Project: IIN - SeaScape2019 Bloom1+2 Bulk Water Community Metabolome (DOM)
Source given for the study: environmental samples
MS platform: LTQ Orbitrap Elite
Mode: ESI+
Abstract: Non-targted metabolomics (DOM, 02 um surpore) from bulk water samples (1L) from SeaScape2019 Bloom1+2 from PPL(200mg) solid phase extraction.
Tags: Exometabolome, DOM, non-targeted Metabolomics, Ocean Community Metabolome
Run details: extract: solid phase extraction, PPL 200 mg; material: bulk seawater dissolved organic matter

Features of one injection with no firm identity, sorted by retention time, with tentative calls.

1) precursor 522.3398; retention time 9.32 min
522.3422 100 C29H48NO7+ (precursor)
504.3319 26 C29H46NO6+
434.3260 24 C26H44NO4+
110.0962 15 C7H12N+
416.3149 5 C26H42NO3+
486.3193 4 C29H44NO5+
243.1328 1
89.0596 1
350.2695 1
133.0862 1
104.1070 1
135.0801 1
504.2249 1
287.1618 1
331.1890 1
121.0289 1
What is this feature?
Best ion formula, uncertain: C29H48NO7+. Estimated probability 0.70.

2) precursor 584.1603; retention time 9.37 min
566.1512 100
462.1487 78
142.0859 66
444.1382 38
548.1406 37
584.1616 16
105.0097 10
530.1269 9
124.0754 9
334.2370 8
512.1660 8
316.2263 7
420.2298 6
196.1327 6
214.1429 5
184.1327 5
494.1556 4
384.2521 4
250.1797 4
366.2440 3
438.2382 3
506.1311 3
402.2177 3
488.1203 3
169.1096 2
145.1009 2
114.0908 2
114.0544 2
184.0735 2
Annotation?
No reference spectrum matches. No confident formula. Mass differences fit H2O to 566.1512, 2 H2O to 548.1406. Small ions: 142.0859 C7H12NO2+, 124.0754 C7H10NO+.

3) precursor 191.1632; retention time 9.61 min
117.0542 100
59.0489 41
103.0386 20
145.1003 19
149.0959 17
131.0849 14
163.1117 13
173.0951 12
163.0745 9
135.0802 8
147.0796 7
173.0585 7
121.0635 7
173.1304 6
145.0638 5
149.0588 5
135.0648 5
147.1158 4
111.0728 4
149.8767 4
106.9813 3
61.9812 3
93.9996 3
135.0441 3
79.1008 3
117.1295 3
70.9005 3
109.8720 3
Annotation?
Best ion formula, uncertain: C10H23O3+. The call may need more than this one scan.

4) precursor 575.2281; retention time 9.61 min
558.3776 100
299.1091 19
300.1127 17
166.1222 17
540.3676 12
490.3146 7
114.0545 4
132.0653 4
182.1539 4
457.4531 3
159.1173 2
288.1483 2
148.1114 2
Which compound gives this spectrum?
Composition C24H40NaO14+; not identified further. This scan alone may not settle the call. Some main peaks are unassigned, so the spectrum may be mixed.

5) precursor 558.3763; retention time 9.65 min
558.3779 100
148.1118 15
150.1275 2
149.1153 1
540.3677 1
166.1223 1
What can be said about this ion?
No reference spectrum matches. No confident formula. Small ions: 166.1223 C10H16NO+, 150.1275 C10H16N+, 148.1118 C10H14N+.

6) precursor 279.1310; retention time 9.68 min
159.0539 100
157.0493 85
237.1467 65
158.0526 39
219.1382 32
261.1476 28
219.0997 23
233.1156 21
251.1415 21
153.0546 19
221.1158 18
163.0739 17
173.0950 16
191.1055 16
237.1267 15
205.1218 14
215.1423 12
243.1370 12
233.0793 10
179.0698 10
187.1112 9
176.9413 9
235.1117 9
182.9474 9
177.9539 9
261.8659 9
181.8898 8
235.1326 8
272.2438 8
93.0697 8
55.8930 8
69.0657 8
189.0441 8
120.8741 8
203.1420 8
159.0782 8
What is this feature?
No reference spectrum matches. No confident formula. Small ions: 157.0493 C7H9O4+, 153.0546 C8H9O3+, 93.0697 C7H9+.

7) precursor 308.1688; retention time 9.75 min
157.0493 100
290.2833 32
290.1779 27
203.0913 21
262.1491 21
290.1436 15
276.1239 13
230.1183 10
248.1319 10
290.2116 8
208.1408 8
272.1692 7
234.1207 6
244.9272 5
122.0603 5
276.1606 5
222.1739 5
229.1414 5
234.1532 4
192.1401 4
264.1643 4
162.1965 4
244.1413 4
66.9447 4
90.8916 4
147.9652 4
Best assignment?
Best ion formula, uncertain: C13H26NO7+. This scan alone may not settle the call.

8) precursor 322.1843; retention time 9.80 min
157.0491 100 C7H9O4+
254.2098 19
209.1644 19
304.1604 16
203.0910 12 C9H15O5+
304.2269 11
304.1912 8
184.1332 8 C10H18NO2+
286.2170 7
130.0855 7
186.1481 7 C10H20NO2+
262.1446 7
276.1621 7
290.1015 6
252.1971 6
258.1551 5
198.1492 5 C11H20NO2+
69.0698 4 C5H9+
286.1523 4
305.1386 4
84.8928 3
187.2348 3
290.1379 3
287.1658 3
239.7648 3
82.0648 3
249.8232 3
52.0825 3
140.0708 3
305.1759 3
194.1070 3
103.0932 3
211.9089 3
93.0696 3
What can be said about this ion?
Ion C14H28NO7+, likely [M+NH4]+ of C14H24O7; structure open. This scan alone may not settle the call. Estimated probability 0.89.

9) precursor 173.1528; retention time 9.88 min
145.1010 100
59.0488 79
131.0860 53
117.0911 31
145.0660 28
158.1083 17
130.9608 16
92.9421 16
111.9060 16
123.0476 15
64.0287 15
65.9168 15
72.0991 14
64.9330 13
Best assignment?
Composition C10H21O2+; not identified further.

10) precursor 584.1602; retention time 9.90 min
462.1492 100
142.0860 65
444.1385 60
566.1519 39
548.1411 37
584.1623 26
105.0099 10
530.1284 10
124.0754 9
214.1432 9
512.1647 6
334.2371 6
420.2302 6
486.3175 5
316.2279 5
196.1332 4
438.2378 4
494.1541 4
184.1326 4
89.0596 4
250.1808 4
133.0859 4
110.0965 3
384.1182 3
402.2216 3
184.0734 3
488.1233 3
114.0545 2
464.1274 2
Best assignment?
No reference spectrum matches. No confident formula. Mass differences fit H2O to 566.1519, 2 H2O to 548.1411, 3 H2O to 530.1284. Small ions: 142.0860 C7H12NO2+, 124.0754 C7H10NO+.

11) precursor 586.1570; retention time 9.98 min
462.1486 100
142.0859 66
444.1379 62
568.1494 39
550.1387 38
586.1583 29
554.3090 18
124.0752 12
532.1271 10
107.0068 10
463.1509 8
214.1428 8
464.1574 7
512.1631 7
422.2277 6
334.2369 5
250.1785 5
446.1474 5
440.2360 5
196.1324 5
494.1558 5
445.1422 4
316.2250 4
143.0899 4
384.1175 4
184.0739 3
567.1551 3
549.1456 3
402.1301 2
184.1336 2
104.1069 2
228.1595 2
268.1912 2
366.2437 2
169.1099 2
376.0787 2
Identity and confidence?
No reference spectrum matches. No confident formula. Mass differences fit 2 H2O to 550.1387, 3 H2O to 532.1271. Small ions: 142.0859 C7H12NO2+, 124.0752 C7H10NO+.

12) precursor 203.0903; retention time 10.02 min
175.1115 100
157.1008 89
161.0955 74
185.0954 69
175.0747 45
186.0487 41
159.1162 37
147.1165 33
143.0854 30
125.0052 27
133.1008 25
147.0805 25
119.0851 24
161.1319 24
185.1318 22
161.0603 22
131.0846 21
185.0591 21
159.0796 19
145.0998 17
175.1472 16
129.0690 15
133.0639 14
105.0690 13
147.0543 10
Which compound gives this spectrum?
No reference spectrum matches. No confident formula. Small ions: 157.1008 C12H13+, 143.0854 C11H11+, 133.1008 C10H13+, 119.0851 C9H11+.

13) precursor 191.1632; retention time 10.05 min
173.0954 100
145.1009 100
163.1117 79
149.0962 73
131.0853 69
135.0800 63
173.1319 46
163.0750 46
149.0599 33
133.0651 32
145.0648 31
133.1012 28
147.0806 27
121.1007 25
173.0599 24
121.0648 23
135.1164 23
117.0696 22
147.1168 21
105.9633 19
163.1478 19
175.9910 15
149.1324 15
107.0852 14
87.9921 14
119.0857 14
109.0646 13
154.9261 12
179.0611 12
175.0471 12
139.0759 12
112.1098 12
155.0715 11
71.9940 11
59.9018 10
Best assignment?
Best ion formula, uncertain: C10H23O3+. This scan alone may not settle the call.

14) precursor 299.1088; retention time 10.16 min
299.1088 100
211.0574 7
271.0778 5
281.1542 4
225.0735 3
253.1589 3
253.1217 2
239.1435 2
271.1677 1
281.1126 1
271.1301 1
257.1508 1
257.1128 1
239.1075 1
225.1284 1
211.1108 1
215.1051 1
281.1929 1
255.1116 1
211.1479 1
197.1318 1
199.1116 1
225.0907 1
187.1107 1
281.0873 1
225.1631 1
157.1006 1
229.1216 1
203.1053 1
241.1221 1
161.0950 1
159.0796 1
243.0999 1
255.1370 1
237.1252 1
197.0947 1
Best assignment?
Best ion formula, uncertain: C12H20NaO7+. This scan alone may not settle the call.

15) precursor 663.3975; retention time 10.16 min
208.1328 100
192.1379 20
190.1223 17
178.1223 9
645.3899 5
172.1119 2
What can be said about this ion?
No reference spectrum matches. Ranked ion formulas (unconfirmed): C39H55N2O7+ 0.57. The first would be C39H54N2O7 as [M+H]+. Under C39H55N2O7+: main product ions: 645.3899 C39H53N2O6+, 208.1328 C12H18NO2+, 192.1379 C12H18NO+, 190.1223 C12H16NO+, 178.1223 C11H16NO+.

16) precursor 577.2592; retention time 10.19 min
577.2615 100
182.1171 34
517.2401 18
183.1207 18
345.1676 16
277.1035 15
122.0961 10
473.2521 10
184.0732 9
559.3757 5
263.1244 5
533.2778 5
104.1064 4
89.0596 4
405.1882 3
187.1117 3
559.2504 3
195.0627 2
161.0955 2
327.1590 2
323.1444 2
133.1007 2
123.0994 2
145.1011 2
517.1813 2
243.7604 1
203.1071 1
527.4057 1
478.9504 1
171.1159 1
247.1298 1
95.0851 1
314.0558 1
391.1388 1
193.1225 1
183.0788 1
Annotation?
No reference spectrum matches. No confident formula. Mass differences fit C2H4O2 to 517.2401. Small ions: 145.1011 C11H13+, 133.1007 C10H13+, 122.0961 C8H12N+, 104.1064 C5H14NO+, 89.0596 C4H9O2+.
